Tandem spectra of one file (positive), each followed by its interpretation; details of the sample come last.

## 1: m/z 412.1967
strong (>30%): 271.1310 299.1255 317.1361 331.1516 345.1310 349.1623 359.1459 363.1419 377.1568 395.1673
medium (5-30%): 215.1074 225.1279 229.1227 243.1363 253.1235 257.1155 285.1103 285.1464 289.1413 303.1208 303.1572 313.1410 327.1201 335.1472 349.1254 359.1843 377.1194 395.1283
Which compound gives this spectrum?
Composition C20H30NO8+; not identified further. This scan alone may not settle the call. Eluted at 6.0 min.

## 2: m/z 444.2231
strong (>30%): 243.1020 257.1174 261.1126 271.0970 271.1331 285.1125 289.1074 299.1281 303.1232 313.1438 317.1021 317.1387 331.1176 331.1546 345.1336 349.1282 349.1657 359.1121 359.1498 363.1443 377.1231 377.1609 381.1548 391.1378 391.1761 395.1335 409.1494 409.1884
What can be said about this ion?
Likely formula C21H30O9 ([M+NH4]+, ion C21H34NO9+). (p = 0.88). Eluted at 6.1 min.

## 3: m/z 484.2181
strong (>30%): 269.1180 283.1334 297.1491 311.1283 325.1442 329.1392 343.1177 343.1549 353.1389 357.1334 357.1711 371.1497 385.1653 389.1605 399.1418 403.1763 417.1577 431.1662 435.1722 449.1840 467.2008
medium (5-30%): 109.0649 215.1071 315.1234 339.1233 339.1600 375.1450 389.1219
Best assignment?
Composition C23H34NO10+; not identified further. (p = 0.99). Eluted at 6.1 min.

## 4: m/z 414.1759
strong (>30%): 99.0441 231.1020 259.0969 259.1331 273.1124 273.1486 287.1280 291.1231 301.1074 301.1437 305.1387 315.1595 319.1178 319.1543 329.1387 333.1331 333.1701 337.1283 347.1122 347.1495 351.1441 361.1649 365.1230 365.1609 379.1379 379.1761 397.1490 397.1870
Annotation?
Precursor loses NH3 to 397.1490, H2O + NH3 to 379.1379. Likely formula C19H24O9 ([M+NH4]+, ion C19H28NO9+). (p = 0.99). Eluted at 6.1 min.

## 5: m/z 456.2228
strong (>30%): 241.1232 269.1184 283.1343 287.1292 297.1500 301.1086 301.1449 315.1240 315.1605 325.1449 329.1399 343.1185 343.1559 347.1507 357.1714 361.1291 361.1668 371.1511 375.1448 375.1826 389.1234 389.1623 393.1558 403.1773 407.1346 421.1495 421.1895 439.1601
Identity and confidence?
Likely formula C22H30O9 ([M+NH4]+, ion C22H34NO9+). Eluted at 6.2 min.

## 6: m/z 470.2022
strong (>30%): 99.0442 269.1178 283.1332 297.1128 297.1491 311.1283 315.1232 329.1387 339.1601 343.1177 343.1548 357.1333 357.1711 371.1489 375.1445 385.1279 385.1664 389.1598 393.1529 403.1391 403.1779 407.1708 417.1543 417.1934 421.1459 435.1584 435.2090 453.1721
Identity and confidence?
Likely formula C22H28O10 ([M+NH4]+, ion C22H32NO10+). (p = 0.95). Eluted at 6.3 min.

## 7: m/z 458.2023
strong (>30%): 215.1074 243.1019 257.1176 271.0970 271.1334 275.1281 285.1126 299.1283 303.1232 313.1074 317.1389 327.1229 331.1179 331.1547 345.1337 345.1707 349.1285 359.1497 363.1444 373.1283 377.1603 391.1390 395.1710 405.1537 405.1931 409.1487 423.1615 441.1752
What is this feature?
Precursor loses NH3 to 441.1752. Likely formula C21H28O10 ([M+NH4]+, ion C21H32NO10+). (p = 0.95). Eluted at 6.3 min.

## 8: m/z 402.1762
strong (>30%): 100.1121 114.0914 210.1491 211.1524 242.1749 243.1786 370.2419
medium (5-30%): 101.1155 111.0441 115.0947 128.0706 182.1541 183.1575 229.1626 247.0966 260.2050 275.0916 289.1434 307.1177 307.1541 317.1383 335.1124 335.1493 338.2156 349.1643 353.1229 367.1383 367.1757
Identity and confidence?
Precursor loses H2O + NH3 to 367.1383. Ion formula probably C18H28NO9+. Eluted at 6.4 min.

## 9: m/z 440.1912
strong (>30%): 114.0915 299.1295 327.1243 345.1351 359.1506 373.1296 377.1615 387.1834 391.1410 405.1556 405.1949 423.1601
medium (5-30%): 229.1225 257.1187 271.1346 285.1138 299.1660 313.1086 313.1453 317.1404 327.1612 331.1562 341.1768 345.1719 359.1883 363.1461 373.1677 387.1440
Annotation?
Composition C21H30NO9+; not identified further. Eluted at 6.4 min.

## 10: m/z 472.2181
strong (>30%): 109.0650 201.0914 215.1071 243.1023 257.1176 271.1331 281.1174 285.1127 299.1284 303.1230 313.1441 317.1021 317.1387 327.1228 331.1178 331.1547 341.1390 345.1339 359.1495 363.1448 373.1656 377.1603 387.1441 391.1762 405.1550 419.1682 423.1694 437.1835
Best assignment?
Composition C22H34NO10+; not identified further. (p = 0.99). Eluted at 6.4 min.

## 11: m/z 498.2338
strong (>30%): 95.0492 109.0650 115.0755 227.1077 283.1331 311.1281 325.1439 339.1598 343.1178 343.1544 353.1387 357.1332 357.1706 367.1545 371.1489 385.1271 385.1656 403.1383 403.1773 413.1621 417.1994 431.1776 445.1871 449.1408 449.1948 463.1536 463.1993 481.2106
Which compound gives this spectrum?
Composition C24H36NO10+; not identified further. (p = 0.97). Eluted at 6.4 min.

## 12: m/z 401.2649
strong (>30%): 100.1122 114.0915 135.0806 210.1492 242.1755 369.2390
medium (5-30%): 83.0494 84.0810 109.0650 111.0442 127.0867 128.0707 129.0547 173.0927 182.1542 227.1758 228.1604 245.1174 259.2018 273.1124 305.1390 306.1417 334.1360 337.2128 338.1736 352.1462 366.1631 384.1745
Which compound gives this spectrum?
Precursor loses CH4O to 369.2390. [M+H]+ of C20H36N2O6; a weak lead is COC(=O)CCCCC(=O)NCCCCCCNC(=O)CCCCC(=O)OC or something close to it. Class: Fatty Acyls. (p = 0.51). Eluted at 6.5 min.

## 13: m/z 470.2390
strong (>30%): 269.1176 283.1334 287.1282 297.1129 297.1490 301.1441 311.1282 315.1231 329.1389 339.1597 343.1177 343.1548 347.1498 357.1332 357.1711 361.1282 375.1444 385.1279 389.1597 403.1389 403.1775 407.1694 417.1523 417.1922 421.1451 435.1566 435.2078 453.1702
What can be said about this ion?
Likely formula C23H32O9 ([M+NH4]+, ion C23H36NO9+). Eluted at 6.5 min.

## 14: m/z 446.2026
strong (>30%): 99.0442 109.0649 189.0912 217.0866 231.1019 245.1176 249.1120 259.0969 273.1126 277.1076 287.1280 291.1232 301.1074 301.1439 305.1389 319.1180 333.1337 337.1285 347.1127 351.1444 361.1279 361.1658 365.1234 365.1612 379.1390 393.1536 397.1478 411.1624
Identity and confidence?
Likely formula C20H28O10 ([M+NH4]+, ion C20H32NO10+). (p = 0.89). Eluted at 6.6 min.

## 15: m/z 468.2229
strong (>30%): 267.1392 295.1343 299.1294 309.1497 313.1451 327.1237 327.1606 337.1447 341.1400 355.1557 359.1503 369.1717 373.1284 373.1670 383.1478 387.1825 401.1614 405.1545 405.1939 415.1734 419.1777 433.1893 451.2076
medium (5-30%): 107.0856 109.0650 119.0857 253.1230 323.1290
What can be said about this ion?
Likely formula C23H30O9 ([M+NH4]+, ion C23H34NO9+). Eluted at 6.6 min.

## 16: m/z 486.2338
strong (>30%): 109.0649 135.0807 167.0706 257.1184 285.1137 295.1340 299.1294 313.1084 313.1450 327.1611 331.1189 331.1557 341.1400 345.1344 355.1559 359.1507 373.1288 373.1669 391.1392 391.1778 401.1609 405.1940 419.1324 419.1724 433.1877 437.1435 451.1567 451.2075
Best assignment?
Likely formula C23H32O10 ([M+NH4]+, ion C23H36NO10+). Eluted at 6.6 min.

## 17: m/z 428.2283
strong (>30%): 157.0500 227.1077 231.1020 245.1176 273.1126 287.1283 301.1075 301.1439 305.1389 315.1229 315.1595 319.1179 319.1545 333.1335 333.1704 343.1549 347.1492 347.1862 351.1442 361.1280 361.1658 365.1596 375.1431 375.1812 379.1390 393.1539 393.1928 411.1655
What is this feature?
Likely formula C21H30O8 ([M+NH4]+, ion C21H34NO8+). (p = 0.96). Eluted at 6.6 min.

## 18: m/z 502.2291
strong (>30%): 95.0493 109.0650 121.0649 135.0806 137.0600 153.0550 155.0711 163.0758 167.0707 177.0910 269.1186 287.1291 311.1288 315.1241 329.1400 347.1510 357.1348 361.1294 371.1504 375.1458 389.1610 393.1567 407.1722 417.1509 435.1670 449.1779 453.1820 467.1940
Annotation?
Ion formula probably C23H36NO11+. (p = 0.56). Eluted at 6.7 min.

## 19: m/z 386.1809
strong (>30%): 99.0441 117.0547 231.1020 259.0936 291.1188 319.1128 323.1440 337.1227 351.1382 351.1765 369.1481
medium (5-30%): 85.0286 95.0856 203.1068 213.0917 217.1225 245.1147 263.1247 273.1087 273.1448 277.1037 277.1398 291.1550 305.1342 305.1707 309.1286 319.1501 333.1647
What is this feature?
Composition C18H28NO8+; not identified further. This scan alone may not settle the call. Much of the strong signal is not assigned to this ion. Eluted at 6.8 min.

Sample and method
Source given for the study: environmental samples
MS platform: Q Exactive
Preparation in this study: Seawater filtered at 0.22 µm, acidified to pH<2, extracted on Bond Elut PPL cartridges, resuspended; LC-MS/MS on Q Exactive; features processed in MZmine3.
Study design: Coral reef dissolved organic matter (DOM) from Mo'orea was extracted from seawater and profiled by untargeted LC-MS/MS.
Material: seawater DOM (PPL extract)
Setting: coral reef, Mo'orea
Method: Q Exactive LC-MS/MS, PPL extract
Project: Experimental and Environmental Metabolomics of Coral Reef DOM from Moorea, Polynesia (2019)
